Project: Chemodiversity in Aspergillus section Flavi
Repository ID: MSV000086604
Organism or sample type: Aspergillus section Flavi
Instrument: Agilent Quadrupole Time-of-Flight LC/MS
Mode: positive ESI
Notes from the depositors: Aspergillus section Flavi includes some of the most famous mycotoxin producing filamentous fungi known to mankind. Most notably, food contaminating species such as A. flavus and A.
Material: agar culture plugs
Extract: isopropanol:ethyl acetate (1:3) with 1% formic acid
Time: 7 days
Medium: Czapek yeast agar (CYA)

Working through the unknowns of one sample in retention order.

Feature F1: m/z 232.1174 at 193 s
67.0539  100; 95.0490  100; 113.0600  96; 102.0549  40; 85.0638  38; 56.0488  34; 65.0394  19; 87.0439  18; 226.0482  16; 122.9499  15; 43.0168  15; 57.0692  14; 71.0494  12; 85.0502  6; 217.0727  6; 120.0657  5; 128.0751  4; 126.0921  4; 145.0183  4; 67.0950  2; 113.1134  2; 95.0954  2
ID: Ion C10H18NO5+, likely [M+H]+ of C10H17NO5; structure open. Estimated probability 0.87.
Candidates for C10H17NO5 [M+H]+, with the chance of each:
CC(=CC(=O)N(O)CCCC(=O)O)CCO (in silico) (0.18)
not listed (0.82)

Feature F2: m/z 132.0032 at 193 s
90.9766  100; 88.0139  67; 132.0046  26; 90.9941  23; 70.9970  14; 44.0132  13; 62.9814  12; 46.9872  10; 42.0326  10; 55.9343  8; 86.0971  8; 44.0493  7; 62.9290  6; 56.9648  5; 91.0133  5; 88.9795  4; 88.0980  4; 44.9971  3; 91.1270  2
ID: Reads as inorganic or metal-containing ion. This scan alone may not settle the call. Estimated probability 0.78.

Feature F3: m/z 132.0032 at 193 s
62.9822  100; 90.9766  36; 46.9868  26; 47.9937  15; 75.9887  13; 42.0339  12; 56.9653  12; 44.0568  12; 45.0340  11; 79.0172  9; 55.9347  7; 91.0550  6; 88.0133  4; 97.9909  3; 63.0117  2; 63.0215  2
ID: Reads as inorganic or metal-containing ion. Estimated probability 0.80.

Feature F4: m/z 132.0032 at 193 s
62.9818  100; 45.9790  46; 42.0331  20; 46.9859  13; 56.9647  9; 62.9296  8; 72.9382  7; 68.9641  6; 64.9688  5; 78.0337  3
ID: Reads as inorganic or metal-containing ion. Estimated probability 0.80.

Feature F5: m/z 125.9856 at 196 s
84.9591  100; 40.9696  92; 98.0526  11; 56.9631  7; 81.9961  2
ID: Reads as inorganic or metal-containing ion. Estimated probability 0.80.

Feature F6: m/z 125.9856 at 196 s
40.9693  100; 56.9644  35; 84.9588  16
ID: Likely calcium adduct ion: CaC3H4NO2+. Estimated probability 0.72.

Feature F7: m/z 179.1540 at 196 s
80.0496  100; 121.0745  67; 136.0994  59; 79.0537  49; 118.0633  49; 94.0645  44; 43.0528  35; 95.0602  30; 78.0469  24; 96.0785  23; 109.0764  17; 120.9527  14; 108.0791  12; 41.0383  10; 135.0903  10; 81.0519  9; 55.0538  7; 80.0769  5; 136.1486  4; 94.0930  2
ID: Ion C11H19N2+, likely [M+H]+ of C11H18N2; structure open. Estimated probability 0.84.
Candidates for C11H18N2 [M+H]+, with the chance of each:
Cc1cnc(C)c(CCC(C)C)n1 (0.19)
2,5-Dimethyl-3-(2-methylbutyl)pyrazine, CCC(C)Cc1nc(C)cnc1C (0.12)
2-Butyl-3,5,6-trimethylpyrazine, CCCCc1nc(C)c(C)nc1C (0.08)
not listed (0.61)

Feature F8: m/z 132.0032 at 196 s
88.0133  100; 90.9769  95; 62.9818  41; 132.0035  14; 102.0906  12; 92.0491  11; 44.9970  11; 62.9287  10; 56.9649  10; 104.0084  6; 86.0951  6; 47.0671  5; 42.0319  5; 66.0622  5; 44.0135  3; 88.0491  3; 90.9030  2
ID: Likely salt cluster ion: C3H4NO2Na2+. This scan alone may not settle the call. Estimated probability 0.94.

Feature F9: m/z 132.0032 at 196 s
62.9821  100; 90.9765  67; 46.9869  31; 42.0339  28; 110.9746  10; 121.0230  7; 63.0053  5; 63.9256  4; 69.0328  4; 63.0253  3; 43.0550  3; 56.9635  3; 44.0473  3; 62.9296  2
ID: Reads as inorganic or metal-containing ion. Estimated probability 0.80.

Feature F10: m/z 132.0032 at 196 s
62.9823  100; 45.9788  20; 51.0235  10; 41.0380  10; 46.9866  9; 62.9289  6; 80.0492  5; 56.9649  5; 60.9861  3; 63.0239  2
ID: Reads as inorganic or metal-containing ion. Estimated probability 0.80.

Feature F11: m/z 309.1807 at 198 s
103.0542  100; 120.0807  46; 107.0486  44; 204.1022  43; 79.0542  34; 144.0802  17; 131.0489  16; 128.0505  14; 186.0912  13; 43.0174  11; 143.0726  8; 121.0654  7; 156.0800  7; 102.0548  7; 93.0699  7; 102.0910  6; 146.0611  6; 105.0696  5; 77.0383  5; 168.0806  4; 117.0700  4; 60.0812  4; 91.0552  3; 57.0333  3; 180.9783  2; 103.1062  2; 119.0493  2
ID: Tentative composition C16H25N2O4+. Estimated probability 0.90.
Candidates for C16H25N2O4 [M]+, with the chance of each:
C[N+](C)(C)CC(O)CC(=O)NC(Cc1ccccc1)C(=O)O (in silico) (0.22)
not listed (0.78)

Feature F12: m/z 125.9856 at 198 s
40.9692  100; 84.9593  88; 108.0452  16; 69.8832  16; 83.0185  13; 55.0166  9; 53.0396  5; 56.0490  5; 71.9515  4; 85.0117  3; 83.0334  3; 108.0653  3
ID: Reads as inorganic or metal-containing ion. Estimated probability 0.80.

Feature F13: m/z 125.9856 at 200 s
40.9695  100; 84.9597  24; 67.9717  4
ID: Reads as inorganic or metal-containing ion. Estimated probability 0.65.

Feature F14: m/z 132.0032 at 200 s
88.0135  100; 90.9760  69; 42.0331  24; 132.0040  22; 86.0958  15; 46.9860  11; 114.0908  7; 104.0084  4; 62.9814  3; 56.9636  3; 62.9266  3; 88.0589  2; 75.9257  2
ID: Likely salt cluster ion: C3H4NO2Na2+. This scan alone may not settle the call. Estimated probability 0.94.

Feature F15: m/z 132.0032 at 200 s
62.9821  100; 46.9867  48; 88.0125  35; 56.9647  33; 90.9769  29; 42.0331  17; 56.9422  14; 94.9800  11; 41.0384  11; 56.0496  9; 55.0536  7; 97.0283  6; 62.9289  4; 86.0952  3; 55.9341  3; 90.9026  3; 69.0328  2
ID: Reads as inorganic or metal-containing ion. Estimated probability 0.80.
